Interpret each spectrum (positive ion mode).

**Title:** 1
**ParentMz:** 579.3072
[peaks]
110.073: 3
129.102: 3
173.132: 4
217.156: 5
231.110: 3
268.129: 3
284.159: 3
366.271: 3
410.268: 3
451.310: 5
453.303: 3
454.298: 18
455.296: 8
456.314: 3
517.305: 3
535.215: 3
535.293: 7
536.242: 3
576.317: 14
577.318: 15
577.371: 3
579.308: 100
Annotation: Best ion formula, uncertain: C28H48N2NaO7S+. This ion alone may not settle the call. (p = 0.56). RT = 3.8 min

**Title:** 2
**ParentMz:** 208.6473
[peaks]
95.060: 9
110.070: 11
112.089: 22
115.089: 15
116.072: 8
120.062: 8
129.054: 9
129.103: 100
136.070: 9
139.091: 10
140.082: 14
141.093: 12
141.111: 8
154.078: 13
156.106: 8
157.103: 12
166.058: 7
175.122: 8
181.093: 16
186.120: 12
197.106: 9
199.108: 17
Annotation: No confident match or formula. RT = 3.3 min

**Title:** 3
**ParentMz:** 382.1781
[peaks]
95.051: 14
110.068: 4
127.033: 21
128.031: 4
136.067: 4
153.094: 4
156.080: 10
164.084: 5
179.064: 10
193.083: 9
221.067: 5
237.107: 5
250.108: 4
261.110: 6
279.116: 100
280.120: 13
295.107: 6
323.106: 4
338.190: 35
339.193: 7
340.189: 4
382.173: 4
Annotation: Mass differences fit CO2 to 338.190. Small ions: 95.051 C6H7O+. RT = 0.5 min

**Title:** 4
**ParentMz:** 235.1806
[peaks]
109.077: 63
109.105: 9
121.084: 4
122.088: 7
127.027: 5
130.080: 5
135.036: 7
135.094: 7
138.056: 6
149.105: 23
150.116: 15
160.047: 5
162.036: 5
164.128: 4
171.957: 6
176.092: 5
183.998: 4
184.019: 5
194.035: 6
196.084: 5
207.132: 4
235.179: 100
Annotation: Small ions: 109.077 C6H9N2+. RT = 2.9 min

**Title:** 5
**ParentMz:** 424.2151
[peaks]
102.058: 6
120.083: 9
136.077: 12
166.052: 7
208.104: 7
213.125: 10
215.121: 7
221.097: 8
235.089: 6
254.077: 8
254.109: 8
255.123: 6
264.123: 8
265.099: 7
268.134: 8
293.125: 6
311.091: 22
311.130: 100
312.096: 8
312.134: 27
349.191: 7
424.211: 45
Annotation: Likely formula C17H31N5O6 ([M+Na]+, ion C17H31N5NaO6+). This ion alone may not settle the call. (p = 0.87). RT = 2.6 min

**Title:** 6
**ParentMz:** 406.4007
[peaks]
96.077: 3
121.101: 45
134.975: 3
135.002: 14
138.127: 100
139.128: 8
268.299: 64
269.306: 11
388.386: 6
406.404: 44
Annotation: Candidate ion formulas, none certain: C27H52NO+ (57% of fragment height). The first would be C27H51NO as [M+H]+. RT = 9.8 min

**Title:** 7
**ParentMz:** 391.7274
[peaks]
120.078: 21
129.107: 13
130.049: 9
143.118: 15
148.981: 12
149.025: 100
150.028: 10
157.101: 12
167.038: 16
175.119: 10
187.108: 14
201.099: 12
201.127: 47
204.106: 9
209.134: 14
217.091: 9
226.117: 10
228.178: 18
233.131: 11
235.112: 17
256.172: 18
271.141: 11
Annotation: Small ions: 157.101 C12H13+. RT = 3.5 min

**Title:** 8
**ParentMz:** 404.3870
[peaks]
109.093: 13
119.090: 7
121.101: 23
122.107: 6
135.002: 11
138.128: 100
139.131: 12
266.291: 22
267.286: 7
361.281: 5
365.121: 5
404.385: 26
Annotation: Best ion formula, uncertain: C27H50NO+. (p = 0.83). RT = 9.3 min

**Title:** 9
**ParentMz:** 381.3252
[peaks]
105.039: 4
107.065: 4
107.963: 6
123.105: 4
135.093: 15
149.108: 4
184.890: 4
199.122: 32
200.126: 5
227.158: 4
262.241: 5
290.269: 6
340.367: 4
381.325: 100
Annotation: Candidate ion formulas, none certain: C26H41N2+ (55% of fragment height). RT = 8.9 min

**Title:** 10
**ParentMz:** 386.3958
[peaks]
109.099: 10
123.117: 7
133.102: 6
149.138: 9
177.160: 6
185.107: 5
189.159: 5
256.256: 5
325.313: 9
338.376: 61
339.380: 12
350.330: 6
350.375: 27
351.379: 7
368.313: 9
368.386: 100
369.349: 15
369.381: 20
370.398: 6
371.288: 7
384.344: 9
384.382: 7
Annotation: Best ion formula, uncertain: C24H52NO2+. (p = 0.52). RT = 6.8 min

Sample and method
Source given for the study: animalia
Mass spectrometer: maXis
Preparation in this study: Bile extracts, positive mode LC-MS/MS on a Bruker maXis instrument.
Method: positive mode LC-MS/MS, maXis
Material: bile
Project: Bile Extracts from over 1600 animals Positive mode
Keywords: Bile Acids, Animals, Bile Salts
